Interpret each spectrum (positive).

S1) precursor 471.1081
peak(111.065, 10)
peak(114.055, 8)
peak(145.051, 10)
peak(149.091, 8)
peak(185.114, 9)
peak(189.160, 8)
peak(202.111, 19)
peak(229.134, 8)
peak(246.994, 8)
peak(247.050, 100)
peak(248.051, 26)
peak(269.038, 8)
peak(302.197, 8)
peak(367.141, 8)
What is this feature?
By mass alone: 149.091 C5H13N2O3+, 114.055 C5H8NO2+. No confident formula. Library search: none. tR 288 s.

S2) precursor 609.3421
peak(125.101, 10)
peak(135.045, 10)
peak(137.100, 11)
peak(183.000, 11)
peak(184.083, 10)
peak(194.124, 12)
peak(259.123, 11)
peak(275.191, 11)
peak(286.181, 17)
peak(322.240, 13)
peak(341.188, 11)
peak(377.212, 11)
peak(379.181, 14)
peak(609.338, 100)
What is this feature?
Ion formula probably C34H50NaO8+. This ion alone may not settle the call. tR 471 s.

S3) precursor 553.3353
peak(133.087, 7)
peak(154.136, 6)
peak(169.049, 11) C8H9O4+
peak(187.062, 7)
peak(211.132, 35)
peak(212.137, 8)
peak(249.167, 6)
peak(307.218, 8)
peak(357.188, 35)
peak(358.191, 10)
peak(359.186, 8)
peak(407.276, 61) C22H40NaO5+
peak(409.282, 6)
peak(553.335, 100) C28H50NaO9+ precursor
Best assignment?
Ion C28H50NaO9+, likely [M+Na]+ of C28H50O9; structure open. This scan alone may not settle the call. Confidence 0.92. tR 467 s.
Structure candidates for C28H50O9 [M+Na]+, most likely first: CCCCCCC=CCC(CC(=O)OC(CCCCCCC)CC(=O)O)OC1OC(C)C(O)C(O)C1O 0.11 | CCCCCCCC=CC(CC(=O)O)OC(=O)CC(CCCCCCC)OC1OC(C)C(O)C(O)C1O (in silico) 0.10 | other 0.79

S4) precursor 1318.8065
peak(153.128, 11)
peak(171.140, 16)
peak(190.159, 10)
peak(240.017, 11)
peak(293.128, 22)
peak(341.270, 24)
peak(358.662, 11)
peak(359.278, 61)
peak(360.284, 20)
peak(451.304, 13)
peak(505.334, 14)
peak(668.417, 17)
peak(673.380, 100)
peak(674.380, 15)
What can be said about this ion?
Ion formula probably C64H120NO26+. This ion alone may not settle the call. Much of the strong signal is not assigned to this ion. tR 417 s.

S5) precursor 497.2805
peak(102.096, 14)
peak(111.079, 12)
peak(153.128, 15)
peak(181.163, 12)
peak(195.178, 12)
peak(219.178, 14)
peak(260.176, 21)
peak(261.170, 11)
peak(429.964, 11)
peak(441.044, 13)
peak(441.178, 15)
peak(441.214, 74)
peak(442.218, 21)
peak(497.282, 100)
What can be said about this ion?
Ion formula probably C28H43NaO4P+. This ion alone may not settle the call. tR 492 s.

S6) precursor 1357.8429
peak(111.044, 7) C6H7O2+
peak(199.174, 9)
peak(217.182, 8)
peak(239.097, 9)
peak(275.130, 7) C16H19O4+
peak(293.127, 39)
peak(294.126, 7)
peak(332.124, 7)
peak(387.312, 100) C22H43O5+
peak(388.316, 24)
peak(389.318, 7)
peak(497.344, 8)
peak(498.350, 8)
peak(533.373, 11)
Which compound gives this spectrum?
Ion formula probably C68H125O26+. Confidence 0.75. tR 456 s.
Structure candidates for C34H62O13 [2M+H]+, most likely first: CCCCCCCCCC(CC(=O)OC(CCCCCCC)CC(=O)O)OC1OC(C)C(O)C(O)C1OC1OC(C)C(O)C(O)C1O 0.10 | CCCCCCCCCC(CC(=O)O)OC(=O)CC(CCCCCCC)OC1OC(C)C(O)C(O)C1OC1OC(C)C(O)C(O)C1O 0.07 | other 0.83

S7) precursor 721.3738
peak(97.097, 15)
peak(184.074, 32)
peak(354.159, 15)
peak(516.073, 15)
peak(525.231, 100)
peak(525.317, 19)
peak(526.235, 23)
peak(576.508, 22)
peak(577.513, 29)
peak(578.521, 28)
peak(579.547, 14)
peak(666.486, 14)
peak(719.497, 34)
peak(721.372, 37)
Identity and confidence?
No confident formula. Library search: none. tR 438 s.

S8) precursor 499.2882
peak(107.087, 12) C8H11+
peak(169.053, 18)
peak(183.101, 55) C10H15O3+
peak(187.059, 11)
peak(211.133, 59) C12H19O3+
peak(278.970, 12)
peak(329.157, 30)
peak(330.162, 12)
peak(353.232, 67)
peak(354.234, 19)
peak(357.188, 27)
peak(367.061, 15)
peak(409.180, 12)
peak(499.290, 100) C24H44NaO9+ precursor
Which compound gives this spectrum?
Ion formula probably C24H44NaO9+. Confidence 0.57. tR 400 s.

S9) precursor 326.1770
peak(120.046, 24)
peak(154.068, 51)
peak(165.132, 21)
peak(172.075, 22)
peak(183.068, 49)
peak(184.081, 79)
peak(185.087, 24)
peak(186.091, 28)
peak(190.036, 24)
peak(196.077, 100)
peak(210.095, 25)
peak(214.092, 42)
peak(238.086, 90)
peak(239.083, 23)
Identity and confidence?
Ion formula probably C20H24NO3+. This scan alone may not settle the call. Much of the strong signal is not assigned to this ion. tR 347 s.

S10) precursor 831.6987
peak(111.048, 10)
peak(131.103, 11)
peak(184.025, 8)
peak(184.075, 100) C12H10NO+
peak(184.109, 12) C6H19NO3P+
peak(185.082, 16) C9H13O4+
peak(282.276, 9)
peak(294.236, 9)
peak(466.336, 9)
peak(683.246, 9)
peak(691.653, 11)
peak(715.357, 11)
peak(830.034, 9)
peak(831.690, 13) C47H96N2O7P+ precursor
Annotation?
Probably SM 42:1;O3, C47H95N2O7P, as [M+H]+. This scan alone may not settle the call. Confidence 0.70. tR 432 s.

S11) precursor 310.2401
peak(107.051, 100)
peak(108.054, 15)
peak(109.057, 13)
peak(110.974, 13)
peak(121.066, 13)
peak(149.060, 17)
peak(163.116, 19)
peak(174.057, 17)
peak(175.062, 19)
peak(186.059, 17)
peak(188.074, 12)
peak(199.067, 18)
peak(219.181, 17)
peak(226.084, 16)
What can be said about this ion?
Ion formula probably C18H32NO3+. This scan alone may not settle the call. Much of the strong signal is not assigned to this ion. tR 449 s.

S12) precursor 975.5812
peak(84.016, 15)
peak(197.076, 12)
peak(209.075, 10)
peak(240.917, 13)
peak(313.240, 10) C18H33O4+
peak(329.160, 11)
peak(494.346, 11)
peak(499.288, 100)
peak(500.296, 41)
peak(501.309, 11)
peak(502.279, 11)
peak(521.260, 10)
peak(545.425, 10) C34H57O5+
peak(644.529, 12)
Annotation?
Ion C48H88NaO18+, likely [2M+Na]+ of C24H44O9; structure open. This ion alone may not settle the call. Confidence 0.72. tR 403 s.

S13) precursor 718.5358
peak(95.082, 9)
peak(171.968, 10)
peak(184.077, 24) C12H10NO+
peak(195.003, 13)
peak(321.148, 9)
peak(421.156, 9)
peak(421.235, 100) C20H38O7P+
peak(422.233, 25) C19H37NO7P+
peak(423.240, 10)
peak(524.493, 9)
peak(575.500, 13)
peak(576.510, 12) C33H71NO4P+
peak(577.517, 35) C37H69O4+
peak(578.527, 20) C33H73NO4P+
Identity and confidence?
Ion formula probably C39H77NO8P+. Class: Glycerophospholipids. Confidence 0.74. tR 430 s.

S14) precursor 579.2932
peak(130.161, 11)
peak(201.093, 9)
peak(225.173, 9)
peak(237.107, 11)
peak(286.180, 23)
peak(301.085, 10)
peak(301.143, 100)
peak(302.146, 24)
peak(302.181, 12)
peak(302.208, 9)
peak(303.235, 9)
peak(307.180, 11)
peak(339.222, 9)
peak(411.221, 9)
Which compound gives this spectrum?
Ion formula probably C32H44NaO8+. This scan alone may not settle the call. Confidence 0.75. tR 441 s.

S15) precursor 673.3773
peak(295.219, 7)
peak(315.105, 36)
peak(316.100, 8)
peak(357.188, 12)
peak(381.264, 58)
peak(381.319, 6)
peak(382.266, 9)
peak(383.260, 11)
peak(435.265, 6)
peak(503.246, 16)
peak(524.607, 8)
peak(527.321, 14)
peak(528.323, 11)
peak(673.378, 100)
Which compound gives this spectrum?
Ion C32H58NaO13+, likely [M+Na]+ of C32H58O13; structure open. Confidence 0.73. tR 411 s.
Structure candidates for C32H58O13 [M+Na]+, most likely first: Rha-Rha-C10-C10, CCCCCCCC(CC(=O)O)OC(=O)CC(CCCCCCC)OC1OC(C)C(O)C(O)C1OC1OC(C)C(O)C(O)C1O 0.38 | CCCCCCCC(CC(=O)O)OC(=O)CC(CCCCCCC)OC1OC(C)C(O)C(OC2OC(C)C(O)C(O)C2O)C1O 0.10 | CCCCCC(C)C(CC(=O)O)OC(=O)CC(OC1OC(C)C(O)C(O)C1OC1OC(C)C(O)C(O)C1O)C(C)CCCCC 0.07 | other 0.45

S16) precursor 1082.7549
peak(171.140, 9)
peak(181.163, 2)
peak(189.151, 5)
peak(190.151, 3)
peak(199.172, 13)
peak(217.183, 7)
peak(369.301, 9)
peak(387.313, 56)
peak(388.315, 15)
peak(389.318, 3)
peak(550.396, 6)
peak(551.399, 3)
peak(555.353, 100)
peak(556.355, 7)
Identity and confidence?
Ion formula C56H108NO18+; adduct and structure open. This ion alone may not settle the call. Much of the strong signal is not assigned to this ion. tR 489 s.

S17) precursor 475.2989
peak(91.060, 8)
peak(120.051, 7)
peak(146.065, 7)
peak(147.120, 13)
peak(186.968, 6)
peak(251.050, 96)
peak(252.056, 15)
peak(307.112, 83) C16H20O4P+
peak(308.114, 26)
peak(362.218, 6)
peak(363.173, 100) C20H28O4P+
peak(364.177, 16)
peak(365.178, 7)
peak(419.234, 8) C24H36O4P+ loss of C4H8
Identity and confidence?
[M+H]+ of C28H43O4P; best candidate, uncertain: bis(2,4-ditert-butylphenyl) hydrogen phosphate, CC(C)(C)c1ccc(OP(=O)(O)Oc2ccc(C(C)(C)C)cc2C(C)(C)C)c(C(C)(C)C)c1. Class: Organic phosphoric acids and derivatives. Confidence 0.66. tR 489 s.
Structure candidates for C28H43O4P [M+H]+, most likely first: bis(2,4-ditert-butylphenyl) hydrogen phosphate, CC(C)(C)c1ccc(OP(=O)(O)Oc2ccc(C(C)(C)C)cc2C(C)(C)C)c(C(C)(C)C)c1 0.66 | other 0.34

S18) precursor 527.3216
peak(111.083, 15)
peak(137.132, 12) C10H17+
peak(153.128, 13) C10H17O+
peak(179.161, 13)
peak(203.015, 13)
peak(211.134, 64) C12H19O3+
peak(291.244, 13)
peak(301.137, 12)
peak(302.173, 12)
peak(357.190, 47)
peak(358.197, 28)
peak(381.263, 29)
peak(382.258, 26)
peak(527.320, 100) C26H48NaO9+ precursor
Annotation?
[M+Na]+ of C26H48O9; probably Rha-C10-C10, CCCCCCCC(CC(=O)O)OC(=O)CC(CCCCCCC)OC1OC(C)C(O)C(O)C1O or a near isomer. This scan alone may not settle the call. Confidence 0.70. tR 440 s.
Structure candidates for C26H48O9 [M+Na]+, most likely first: Rha-C10-C10, CCCCCCCC(CC(=O)O)OC(=O)CC(CCCCCCC)OC1OC(C)C(O)C(O)C1O 0.31 | CC1OC(OCCCCCCCCCC(=O)OCCCCCCCCCC(=O)O)C(O)C(O)C1O 0.05 | CCCCCCCCC(OC(=O)CC(CCCCCCC)OC1OC(C)C(O)C(O)C1O)C(=O)O 0.04 | other 0.60

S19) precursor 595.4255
peak(174.020, 5)
peak(184.082, 5)
peak(191.145, 5) C13H19O+
peak(282.277, 14) C18H36NO+
peak(296.204, 7)
peak(296.242, 5)
peak(296.272, 5)
peak(297.212, 5)
peak(298.217, 100) C20H28NO+
peak(299.219, 17)
peak(303.179, 5)
peak(317.242, 5)
peak(321.021, 5)
peak(323.286, 5)
What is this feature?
Ion formula probably C40H55N2O2+. This scan alone may not settle the call. Confidence 0.79. tR 394 s.

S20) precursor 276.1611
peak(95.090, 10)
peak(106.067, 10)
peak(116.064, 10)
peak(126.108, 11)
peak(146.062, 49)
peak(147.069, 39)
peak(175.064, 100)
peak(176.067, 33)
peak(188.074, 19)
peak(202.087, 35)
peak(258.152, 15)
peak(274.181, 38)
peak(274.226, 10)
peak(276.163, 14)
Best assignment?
Ion C16H22NO3+, likely [M+H]+ of C16H21NO3; structure open. tR 456 s.

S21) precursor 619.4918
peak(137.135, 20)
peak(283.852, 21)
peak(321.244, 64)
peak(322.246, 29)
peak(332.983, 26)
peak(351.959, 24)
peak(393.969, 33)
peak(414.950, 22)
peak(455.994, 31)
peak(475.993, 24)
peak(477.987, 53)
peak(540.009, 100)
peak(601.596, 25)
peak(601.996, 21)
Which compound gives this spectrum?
Ion formula probably C36H68NaO6+. This scan alone may not settle the call. Much of the strong signal is not assigned to this ion. tR 477 s.

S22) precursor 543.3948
peak(50.942, 1)
peak(99.107, 1)
peak(127.047, 1)
peak(135.008, 1)
peak(158.940, 1)
peak(184.075, 2)
peak(206.136, 1)
peak(212.947, 1)
peak(270.187, 33) C18H24NO+
peak(271.189, 9)
peak(272.202, 100) C18H26NO+
peak(273.205, 29)
peak(274.208, 2)
peak(288.197, 5) C18H26NO2+
What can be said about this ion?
Ion formula probably C36H51N2O2+. Confidence 0.82. tR 375 s.

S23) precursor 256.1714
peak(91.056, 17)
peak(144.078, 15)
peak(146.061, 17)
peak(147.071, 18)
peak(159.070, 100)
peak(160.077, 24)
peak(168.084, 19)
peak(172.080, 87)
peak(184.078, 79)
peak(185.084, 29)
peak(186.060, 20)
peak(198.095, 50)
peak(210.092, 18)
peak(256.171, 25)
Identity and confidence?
Ion formula C17H22NO+; adduct and structure open. This scan alone may not settle the call. Much of the strong signal is not assigned to this ion. tR 343 s.

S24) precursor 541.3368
peak(125.068, 7)
peak(153.133, 8)
peak(187.056, 13)
peak(211.134, 41) C12H19O3+
peak(212.149, 8)
peak(225.149, 29) C13H21O3+
peak(226.150, 12)
peak(243.020, 7)
peak(286.181, 7)
peak(357.189, 38)
peak(371.202, 17) C17H32NaO7+
peak(395.280, 51)
peak(396.288, 12)
peak(541.336, 100) C27H50NaO9+ precursor
Identity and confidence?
Ion formula probably C27H50NaO9+. This scan alone may not settle the call. Confidence 0.69. tR 465 s.
Structure candidates for C27H50O9 [M+Na]+, most likely first: CCCCCCCC(COC1OC(C)C(O)C(O)C1O)CC(=O)OC(CCCCCCC)CC(=O)O 0.08 | CCCCCCCC(CC(=O)OC(CCCCCCC)CC(=O)O)OCC1OC(C)C(O)C(O)C1O 0.03 | other 0.89

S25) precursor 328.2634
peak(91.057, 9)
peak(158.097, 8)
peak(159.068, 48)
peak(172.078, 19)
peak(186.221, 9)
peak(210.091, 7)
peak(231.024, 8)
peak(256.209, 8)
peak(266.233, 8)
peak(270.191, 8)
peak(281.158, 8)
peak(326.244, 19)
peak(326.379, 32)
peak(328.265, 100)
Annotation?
Ion formula probably C22H34NO+. tR 482 s.

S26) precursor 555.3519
peak(155.142, 22) C10H19O+
peak(166.066, 13)
peak(169.050, 20) C8H9O4+
peak(187.060, 18) C8H11O5+
peak(189.122, 13)
peak(211.135, 38) C12H19O3+
peak(212.134, 18)
peak(260.164, 20)
peak(357.189, 54)
peak(358.190, 21)
peak(385.224, 23) C20H33O7+
peak(388.245, 17)
peak(409.294, 54) C22H42NaO5+
peak(555.353, 100) C28H52NaO9+ precursor
Best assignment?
[M+Na]+ of C28H52O9; a weak lead is CCCCCCCCCC(CC(=O)O)OC(=O)CC(CCCCCCC)OC1OC(C)C(O)C(O)C1O or something close to it. Class: Fatty Acyls. This scan alone may not settle the call. Confidence 0.51. tR 484 s.
Structure candidates for C28H52O9 [M+Na]+, most likely first: CCCCCCCCCC(CC(=O)O)OC(=O)CC(CCCCCCC)OC1OC(C)C(O)C(O)C1O 0.36 | CCCCCCCCCC(CC(=O)OC(CCCCCCC)CC(=O)O)OC1OC(C)C(O)C(O)C1O 0.13 | other 0.51

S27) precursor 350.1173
peak(106.064, 14) C7H8N+
peak(107.087, 14) C8H11+
peak(114.039, 22) C5H8NS+
peak(115.041, 19)
peak(160.044, 100) C6H10NO2S+
peak(161.048, 18)
peak(164.073, 18) C6H14NO2S+
peak(189.069, 28)
peak(190.077, 13)
peak(201.070, 19) C8H13N2O2S+
peak(259.072, 13) C13H11N2O4+ loss of C3H9NS
peak(305.093, 17)
peak(333.092, 20) C16H17N2O4S+ loss of NH3
peak(348.103, 18)
Identity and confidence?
[M+H]+ of C16H19N3O4S; a weak lead is Ampicillin, CC1(C)SC2C(NC(=O)C(N)c3ccccc3)C(=O)N2C1C(=O)O or something close to it. Class: Lactams. Confidence 0.62. tR 264 s.
Structure candidates for C16H19N3O4S [M+H]+, most likely first: Ampicillin, CC1(C)SC2C(NC(=O)C(N)c3ccccc3)C(=O)N2C1C(=O)O 0.62 | CC1(C)SC(=O)C(NC(=O)C(N)c2ccccc2)=CNC1C(=O)O 0.04 | Penicillin T, CC1(C)SC2C(NC(=O)Cc3ccc(N)cc3)C(=O)N2C1C(=O)O 0.04 | other 0.30

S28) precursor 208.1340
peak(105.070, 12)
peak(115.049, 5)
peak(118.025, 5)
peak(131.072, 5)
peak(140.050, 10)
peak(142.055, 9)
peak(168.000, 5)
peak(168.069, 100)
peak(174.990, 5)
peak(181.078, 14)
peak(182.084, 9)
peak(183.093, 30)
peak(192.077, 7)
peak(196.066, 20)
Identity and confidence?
Ion formula probably C12H18NO2+. Much of the strong signal is not assigned to this ion. tR 156 s.

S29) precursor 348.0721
peak(97.034, 12)
peak(98.983, 7) H4O4P+
peak(110.036, 10)
peak(110.074, 7)
peak(119.037, 12)
peak(124.937, 7)
peak(135.031, 13)
peak(136.063, 100)
peak(152.058, 20)
peak(180.905, 7)
peak(192.116, 7)
peak(230.825, 7)
peak(254.123, 7)
peak(311.241, 6)
What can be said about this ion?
[M+H]+ of C10H14N5O7P; a weak lead is adenosine 5'-monophosphate, Nc1ncnc2c1ncn2C1OC(COP(=O)(O)O)C(O)C1O or something close to it. Confidence 0.61. tR 20 s.

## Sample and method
Organism listed for the study: Homo sapiens
MS platform: maXis
Preparation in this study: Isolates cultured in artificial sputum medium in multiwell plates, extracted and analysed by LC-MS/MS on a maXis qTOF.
Material: culture
Medium: artificial sputum medium
Dataset: CF Strains ASM Media
MassIVE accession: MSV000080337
